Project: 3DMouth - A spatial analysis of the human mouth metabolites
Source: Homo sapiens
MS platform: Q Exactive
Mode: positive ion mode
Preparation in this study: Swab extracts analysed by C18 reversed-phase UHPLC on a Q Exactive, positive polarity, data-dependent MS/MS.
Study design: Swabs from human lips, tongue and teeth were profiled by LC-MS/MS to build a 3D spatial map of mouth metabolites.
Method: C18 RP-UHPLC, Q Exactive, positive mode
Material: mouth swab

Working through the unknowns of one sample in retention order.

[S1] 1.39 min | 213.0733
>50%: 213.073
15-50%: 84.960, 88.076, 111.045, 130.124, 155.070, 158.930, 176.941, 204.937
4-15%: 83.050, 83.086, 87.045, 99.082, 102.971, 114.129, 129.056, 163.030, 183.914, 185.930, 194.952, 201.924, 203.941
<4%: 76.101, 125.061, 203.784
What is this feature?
Tentative composition C8H14NaO5+. This scan alone may not settle the call.

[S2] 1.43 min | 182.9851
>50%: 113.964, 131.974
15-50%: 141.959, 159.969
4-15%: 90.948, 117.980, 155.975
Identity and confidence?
Likely inorganic or metal-containing ion. (p = 0.80)

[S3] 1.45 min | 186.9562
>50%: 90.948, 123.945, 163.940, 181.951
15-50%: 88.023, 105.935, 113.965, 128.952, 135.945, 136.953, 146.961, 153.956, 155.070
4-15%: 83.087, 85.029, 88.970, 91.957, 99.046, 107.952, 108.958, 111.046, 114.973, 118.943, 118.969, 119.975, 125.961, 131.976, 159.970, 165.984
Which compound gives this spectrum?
Likely inorganic or metal-containing ion. (p = 0.80)

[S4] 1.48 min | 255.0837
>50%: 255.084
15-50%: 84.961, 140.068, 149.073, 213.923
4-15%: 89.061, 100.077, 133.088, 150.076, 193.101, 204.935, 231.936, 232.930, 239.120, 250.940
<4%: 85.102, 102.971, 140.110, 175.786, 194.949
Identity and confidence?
Tentative composition C10H16NaO6+. Another ion of the same compound would help confirm this. Much of the strong signal is not assigned to this ion.

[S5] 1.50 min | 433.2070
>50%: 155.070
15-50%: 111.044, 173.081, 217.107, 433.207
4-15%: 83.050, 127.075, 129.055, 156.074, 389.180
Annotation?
Tentatively 1,4,7,14,17,20-hexaoxacyclohexacosane-8,13,21,26-tetrone, O=C1CCCCC(=O)OCCOCCOC(=O)CCCCC(=O)OCCOCCO1 (C20H32O10, [M+H]+). Class: Carboxylic acids and derivatives. (p = 0.67).
Candidates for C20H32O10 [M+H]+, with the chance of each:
- 1,4,7,14,17,20-hexaoxacyclohexacosane-8,13,21,26-tetrone, O=C1CCCCC(=O)OCCOCCOC(=O)CCCCC(=O)OCCOCCO1: 0.67
- none of these: 0.33
Assigned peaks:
- 83.050 = C5H7O+
- 111.044 = C6H7O2+
- 127.075 = C7H11O2+
- 129.055 = C6H9O3+
- 217.107 = C10H17O5+
- 389.180 = C18H29O9+ loss of C2H4O
- 433.207 = precursor

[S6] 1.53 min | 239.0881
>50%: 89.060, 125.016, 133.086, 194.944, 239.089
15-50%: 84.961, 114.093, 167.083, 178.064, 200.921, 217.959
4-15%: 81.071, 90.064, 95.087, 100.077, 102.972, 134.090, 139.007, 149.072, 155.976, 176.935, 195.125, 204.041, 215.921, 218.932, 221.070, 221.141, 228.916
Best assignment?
Tentative composition C10H16NaO5+. Another ion of the same compound would help confirm this. Much of the strong signal is not assigned to this ion.

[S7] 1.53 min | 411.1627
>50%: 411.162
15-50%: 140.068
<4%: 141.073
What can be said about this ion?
The ion is C18H28NaO9+. Another ion of the same compound would help confirm this.

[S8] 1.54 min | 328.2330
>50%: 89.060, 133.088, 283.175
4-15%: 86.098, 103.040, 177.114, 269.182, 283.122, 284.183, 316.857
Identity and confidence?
Tentatively CCOCCOCCOCCOCCOCCOCCO (C14H30O7, [M+NH4]+). Class: Organooxygen compounds. (p = 0.62).
Candidates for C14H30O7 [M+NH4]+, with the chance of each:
- CCOCCOCCOCCOCCOCCOCCO: 0.62
- none of these: 0.38
Assigned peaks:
- 89.060 = C4H9O2+
- 103.040 = C4H7O3+
- 177.114 = C8H17O4+
- 283.175 = C12H27O7+ loss of C2H7N

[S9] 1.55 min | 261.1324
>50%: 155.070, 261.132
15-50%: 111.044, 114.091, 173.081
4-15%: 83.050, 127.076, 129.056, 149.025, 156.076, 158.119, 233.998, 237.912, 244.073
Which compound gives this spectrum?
Probably not a sample metabolite as such: magnesium adduct ion, MgC12H19N3O2+. (p = 0.65)

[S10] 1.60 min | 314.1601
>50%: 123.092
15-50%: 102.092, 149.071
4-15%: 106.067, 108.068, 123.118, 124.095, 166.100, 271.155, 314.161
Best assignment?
Tentative composition C15H24NO6+. The call may need more than this one scan. Much of the strong signal is not assigned to this ion.

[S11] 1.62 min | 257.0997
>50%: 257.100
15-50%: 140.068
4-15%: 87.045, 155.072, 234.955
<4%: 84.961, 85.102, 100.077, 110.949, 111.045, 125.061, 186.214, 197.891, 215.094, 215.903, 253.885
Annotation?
Tentative composition C10H18NaO6+. Another ion of the same compound would help confirm this.

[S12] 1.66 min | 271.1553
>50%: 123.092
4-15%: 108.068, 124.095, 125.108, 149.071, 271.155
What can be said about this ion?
Tentative composition C15H19N4O+. (p = 0.54).
Candidates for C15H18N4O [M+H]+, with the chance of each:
- 1,3-bis(5-amino-2-methylphenyl)urea, Cc1ccc(N)cc1NC(=O)Nc1cc(N)ccc1C: 0.23
- 1,3-bis(3-amino-4-methylphenyl)urea, Cc1ccc(NC(=O)Nc2ccc(C)c(N)c2)cc1N: 0.07
- none of these: 0.70
Assigned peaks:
- 123.092 = C7H11N2+
- 125.108 = C7H13N2+
- 149.071 = C8H9N2O+
- 271.155 = precursor

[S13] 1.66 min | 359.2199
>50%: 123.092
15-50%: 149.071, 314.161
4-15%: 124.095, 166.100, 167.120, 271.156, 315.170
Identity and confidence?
Tentative composition C18H27N6O2+. (p = 0.65).
Assigned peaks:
- 123.092 = C7H11N2+
- 149.071 = C8H9N2O+
- 271.156 = C15H19N4O+ loss of C3H8N2O
- 314.161 = C16H20N5O2+ loss of C2H7N

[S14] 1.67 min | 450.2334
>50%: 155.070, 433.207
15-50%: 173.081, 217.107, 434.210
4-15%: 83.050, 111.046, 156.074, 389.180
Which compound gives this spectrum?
Likely 1,4,7,14,17,20-hexaoxacyclohexacosane-8,13,21,26-tetrone, O=C1CCCCC(=O)OCCOCCOC(=O)CCCCC(=O)OCCOCCO1 (C20H32O10, [M+NH4]+). Class: Carboxylic acids and derivatives. (p = 0.74).
Candidates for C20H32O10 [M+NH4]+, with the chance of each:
- 1,4,7,14,17,20-hexaoxacyclohexacosane-8,13,21,26-tetrone, O=C1CCCCC(=O)OCCOCCOC(=O)CCCCC(=O)OCCOCCO1: 0.74
- none of these: 0.26
Assigned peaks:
- 83.050 = C5H7O+
- 111.046 = C6H7O2+
- 217.107 = C10H17O5+
- 389.180 = C18H29O9+ loss of C2H7NO
- 433.207 = C20H33O10+ loss of NH3

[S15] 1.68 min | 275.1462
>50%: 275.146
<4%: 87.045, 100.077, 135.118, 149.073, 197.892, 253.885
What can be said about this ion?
The ion is C11H24NaO6+. Another ion of the same compound would help confirm this.

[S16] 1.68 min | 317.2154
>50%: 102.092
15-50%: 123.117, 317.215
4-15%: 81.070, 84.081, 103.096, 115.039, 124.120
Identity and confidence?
Likely formula C16H29NO5 ([M+H]+, ion C16H30NO5+). The selected precursor is its M+1 isotope peak. (p = 0.85)
